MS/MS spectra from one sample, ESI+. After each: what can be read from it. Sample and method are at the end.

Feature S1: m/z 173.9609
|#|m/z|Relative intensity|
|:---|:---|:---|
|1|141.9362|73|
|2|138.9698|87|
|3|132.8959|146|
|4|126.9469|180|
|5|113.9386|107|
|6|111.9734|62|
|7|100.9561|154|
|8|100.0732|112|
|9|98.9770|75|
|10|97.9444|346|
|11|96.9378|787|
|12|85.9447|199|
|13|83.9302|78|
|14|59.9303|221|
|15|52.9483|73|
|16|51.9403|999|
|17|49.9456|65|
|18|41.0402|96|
Reads as inorganic or metal-containing ion. Retention 17.8 min.

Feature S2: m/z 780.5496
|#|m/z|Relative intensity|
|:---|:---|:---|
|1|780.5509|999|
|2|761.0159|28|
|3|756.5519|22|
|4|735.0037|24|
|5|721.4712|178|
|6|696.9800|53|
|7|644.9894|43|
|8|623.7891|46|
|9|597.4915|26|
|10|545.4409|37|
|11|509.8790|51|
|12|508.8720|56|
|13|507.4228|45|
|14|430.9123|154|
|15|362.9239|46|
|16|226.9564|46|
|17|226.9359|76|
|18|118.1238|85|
Best ion formula, uncertain: C42H80NNaO8P+. Retention 17.9 min.

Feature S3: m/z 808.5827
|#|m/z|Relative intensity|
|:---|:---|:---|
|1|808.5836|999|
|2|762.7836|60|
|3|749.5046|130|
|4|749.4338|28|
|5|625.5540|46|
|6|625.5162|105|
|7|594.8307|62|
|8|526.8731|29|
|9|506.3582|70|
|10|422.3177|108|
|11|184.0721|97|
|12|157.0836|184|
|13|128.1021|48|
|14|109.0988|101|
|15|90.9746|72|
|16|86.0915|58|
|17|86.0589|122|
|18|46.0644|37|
Best ion formula, uncertain: C44H84NNaO8P+. Likely class: Glycerophospholipids. Retention 18.0 min.
Annotated peaks: 46.0644 C2H8N+; 86.0589 C4H8NO+; 157.0836 C6H14NaO3+; 749.5046 C41H75NaO8P+; 808.5836 C44H84NNaO8P+ precursor

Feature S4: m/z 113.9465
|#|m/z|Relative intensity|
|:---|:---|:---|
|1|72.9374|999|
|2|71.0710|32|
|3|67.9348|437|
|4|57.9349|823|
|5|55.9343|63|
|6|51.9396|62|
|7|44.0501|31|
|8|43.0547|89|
Reads as inorganic or metal-containing ion. Retention 18.0 min.

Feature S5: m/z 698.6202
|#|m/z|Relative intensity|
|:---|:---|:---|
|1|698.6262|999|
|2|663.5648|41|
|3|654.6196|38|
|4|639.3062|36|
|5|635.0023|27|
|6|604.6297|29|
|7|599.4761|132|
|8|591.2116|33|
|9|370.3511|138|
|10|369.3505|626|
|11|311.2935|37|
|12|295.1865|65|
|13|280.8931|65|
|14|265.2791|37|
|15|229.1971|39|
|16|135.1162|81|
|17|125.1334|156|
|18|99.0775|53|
Low-mass fragments fit 135.1162 C10H15+, 125.1334 C9H17+. Retention 18.1 min.

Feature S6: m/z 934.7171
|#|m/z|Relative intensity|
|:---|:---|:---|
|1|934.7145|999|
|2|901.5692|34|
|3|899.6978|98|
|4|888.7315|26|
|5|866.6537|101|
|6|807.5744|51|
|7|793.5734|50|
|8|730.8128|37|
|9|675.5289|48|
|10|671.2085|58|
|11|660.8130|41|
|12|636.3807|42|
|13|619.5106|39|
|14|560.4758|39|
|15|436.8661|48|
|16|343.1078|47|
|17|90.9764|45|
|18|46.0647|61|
Losses from the precursor: C5H8 to 866.6537. Low-mass fragments fit 46.0647 C2H8N+. Retention 18.2 min.

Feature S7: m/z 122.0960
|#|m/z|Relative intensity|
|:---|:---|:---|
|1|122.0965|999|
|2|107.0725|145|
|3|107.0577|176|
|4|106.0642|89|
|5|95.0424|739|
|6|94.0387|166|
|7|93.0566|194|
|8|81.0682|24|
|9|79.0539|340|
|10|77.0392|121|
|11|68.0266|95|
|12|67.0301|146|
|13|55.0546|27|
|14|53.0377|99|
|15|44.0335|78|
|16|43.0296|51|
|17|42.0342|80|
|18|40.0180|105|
C8H12N+; most likely C8H11N as [M+H]+. No structure assigned. Retention 18.2 min.

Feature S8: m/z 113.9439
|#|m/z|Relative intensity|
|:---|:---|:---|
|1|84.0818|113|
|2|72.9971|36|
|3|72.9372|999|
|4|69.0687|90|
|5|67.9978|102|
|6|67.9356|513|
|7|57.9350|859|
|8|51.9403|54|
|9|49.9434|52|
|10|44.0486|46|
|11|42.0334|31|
Reads as inorganic or metal-containing ion. Retention 18.3 min.

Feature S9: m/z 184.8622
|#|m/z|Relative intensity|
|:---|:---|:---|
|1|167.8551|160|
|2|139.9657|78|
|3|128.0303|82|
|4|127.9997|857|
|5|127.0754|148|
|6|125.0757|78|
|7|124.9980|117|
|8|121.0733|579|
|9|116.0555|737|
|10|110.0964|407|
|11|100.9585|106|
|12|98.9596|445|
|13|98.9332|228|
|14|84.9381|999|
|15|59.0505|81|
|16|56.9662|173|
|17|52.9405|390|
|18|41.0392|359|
Unknown. Retention 18.3 min.

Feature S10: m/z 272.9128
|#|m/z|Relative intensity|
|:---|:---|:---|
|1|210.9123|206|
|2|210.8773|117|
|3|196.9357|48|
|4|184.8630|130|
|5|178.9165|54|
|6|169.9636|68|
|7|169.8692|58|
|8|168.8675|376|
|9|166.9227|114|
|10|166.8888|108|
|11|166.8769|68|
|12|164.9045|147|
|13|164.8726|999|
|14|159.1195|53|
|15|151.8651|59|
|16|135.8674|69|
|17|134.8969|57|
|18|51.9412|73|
Reads as inorganic or metal-containing ion. Retention 18.3 min.

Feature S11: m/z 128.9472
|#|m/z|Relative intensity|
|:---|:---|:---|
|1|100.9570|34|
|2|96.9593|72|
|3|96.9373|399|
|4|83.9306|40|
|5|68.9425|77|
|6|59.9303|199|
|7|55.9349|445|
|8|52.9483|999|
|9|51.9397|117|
Reads as inorganic or metal-containing ion. Retention 18.3 min.

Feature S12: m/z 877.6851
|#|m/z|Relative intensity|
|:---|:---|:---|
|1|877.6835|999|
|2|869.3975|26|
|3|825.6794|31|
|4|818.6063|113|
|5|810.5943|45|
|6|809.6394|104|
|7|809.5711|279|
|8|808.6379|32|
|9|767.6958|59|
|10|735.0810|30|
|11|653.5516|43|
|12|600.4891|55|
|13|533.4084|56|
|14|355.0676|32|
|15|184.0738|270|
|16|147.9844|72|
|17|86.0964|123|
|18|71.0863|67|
Losses from the precursor: C3H9N to 818.6063. Low-mass fragments fit 86.0964 C5H12N+, 71.0863 C5H11+. Retention 18.5 min.

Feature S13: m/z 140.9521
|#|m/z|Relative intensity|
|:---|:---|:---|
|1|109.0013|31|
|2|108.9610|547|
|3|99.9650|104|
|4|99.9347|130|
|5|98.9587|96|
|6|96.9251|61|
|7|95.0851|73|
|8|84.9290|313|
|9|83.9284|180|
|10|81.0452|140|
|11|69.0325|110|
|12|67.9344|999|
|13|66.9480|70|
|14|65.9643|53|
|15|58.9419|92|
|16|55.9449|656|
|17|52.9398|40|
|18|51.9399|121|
Reads as inorganic or metal-containing ion. Retention 18.5 min.

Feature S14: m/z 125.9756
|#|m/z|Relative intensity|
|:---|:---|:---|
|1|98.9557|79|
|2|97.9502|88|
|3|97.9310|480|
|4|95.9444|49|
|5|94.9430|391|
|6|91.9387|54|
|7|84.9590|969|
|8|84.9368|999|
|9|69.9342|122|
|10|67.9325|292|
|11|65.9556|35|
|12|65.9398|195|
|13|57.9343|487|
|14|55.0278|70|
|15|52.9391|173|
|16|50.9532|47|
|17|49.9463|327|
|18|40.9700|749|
Reads as inorganic or metal-containing ion. Retention 18.5 min.

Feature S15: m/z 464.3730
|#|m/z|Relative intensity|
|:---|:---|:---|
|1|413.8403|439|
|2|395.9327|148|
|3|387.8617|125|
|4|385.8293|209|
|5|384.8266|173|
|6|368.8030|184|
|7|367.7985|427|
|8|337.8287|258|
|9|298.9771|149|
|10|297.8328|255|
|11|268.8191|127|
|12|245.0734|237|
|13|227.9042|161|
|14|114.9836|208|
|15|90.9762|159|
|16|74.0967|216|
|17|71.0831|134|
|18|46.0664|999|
Best ion formula, uncertain: C28H50NO4+. Much of the strong signal is not assigned to this ion. Retention 18.6 min.

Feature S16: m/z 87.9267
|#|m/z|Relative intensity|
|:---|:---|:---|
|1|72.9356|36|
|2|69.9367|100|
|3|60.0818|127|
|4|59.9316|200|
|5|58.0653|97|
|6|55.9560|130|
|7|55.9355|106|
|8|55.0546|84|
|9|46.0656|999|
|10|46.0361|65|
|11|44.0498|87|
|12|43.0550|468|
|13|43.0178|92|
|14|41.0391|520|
Losses from the precursor: CO to 59.9316. Retention 18.6 min.

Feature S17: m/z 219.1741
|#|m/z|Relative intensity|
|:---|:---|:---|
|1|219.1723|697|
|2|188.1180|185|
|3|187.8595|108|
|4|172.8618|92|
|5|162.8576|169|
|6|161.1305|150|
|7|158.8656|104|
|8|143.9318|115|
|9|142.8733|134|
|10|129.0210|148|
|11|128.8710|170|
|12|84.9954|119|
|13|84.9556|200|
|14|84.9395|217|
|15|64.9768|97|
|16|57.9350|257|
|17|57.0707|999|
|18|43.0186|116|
C15H23O+; most likely C15H22O as [M+H]+. No structure assigned. Retention 18.7 min.

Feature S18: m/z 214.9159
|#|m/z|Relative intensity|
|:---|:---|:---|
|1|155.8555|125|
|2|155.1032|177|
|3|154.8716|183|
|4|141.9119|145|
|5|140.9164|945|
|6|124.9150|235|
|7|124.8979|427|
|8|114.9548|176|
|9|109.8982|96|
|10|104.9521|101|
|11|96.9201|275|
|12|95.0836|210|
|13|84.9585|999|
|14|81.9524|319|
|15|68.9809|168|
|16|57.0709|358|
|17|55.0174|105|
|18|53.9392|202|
Unknown. Retention 18.7 min.

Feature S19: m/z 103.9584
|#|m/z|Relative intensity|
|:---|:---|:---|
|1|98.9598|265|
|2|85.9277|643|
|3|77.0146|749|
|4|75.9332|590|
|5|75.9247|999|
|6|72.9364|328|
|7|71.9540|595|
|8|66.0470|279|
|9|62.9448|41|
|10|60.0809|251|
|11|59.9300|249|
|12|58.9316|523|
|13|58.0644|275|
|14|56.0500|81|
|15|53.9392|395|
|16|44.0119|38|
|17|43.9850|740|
No annotation. Retention 18.7 min.

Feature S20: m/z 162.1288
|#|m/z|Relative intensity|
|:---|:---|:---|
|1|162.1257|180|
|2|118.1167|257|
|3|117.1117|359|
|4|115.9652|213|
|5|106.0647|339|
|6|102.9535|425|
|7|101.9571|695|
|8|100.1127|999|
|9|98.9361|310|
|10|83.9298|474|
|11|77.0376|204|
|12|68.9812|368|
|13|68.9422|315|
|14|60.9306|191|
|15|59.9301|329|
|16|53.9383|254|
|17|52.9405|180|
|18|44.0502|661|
Low-mass fragments fit 106.0647 C7H8N+, 44.0502 C2H6N+. Retention 18.7 min.

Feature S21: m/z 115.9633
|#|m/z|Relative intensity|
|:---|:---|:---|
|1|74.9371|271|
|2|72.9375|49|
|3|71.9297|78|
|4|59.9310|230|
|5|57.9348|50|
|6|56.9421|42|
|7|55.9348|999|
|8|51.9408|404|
Reads as inorganic or metal-containing ion. Retention 18.7 min.

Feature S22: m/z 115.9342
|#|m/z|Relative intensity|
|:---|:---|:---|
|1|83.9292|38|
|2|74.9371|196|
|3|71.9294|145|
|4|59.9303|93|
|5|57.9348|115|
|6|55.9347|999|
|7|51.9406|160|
Reads as inorganic or metal-containing ion. Retention 18.8 min.

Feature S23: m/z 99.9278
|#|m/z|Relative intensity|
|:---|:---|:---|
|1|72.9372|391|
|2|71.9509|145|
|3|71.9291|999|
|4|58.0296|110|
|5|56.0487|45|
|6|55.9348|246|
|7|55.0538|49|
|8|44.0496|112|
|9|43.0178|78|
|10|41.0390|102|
Reads as inorganic or metal-containing ion. Retention 18.8 min.

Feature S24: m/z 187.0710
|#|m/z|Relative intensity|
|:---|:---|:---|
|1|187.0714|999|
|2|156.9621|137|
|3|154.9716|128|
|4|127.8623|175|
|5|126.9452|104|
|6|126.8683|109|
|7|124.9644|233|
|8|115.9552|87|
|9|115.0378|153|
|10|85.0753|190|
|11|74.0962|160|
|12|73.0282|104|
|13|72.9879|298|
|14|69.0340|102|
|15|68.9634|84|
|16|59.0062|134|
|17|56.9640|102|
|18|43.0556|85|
Low-mass fragments fit 85.0753 C4H9N2+, 73.0282 C3H5O2+, 69.0340 C4H5O+. Retention 18.8 min.

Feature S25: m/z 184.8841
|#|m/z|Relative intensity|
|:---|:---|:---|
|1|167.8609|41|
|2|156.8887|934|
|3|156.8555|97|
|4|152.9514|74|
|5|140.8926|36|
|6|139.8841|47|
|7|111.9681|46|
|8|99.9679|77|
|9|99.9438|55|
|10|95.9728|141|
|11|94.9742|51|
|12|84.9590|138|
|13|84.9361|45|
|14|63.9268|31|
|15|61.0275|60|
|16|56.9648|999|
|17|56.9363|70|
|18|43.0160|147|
Losses from the precursor: CO to 156.8887. Retention 18.8 min.

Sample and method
Source: Homo sapiens
Instrument: 6545 Q-TOF LC/MS
Sample metadata: method: reversed-phase LC; dose: 5 uL injection
Project: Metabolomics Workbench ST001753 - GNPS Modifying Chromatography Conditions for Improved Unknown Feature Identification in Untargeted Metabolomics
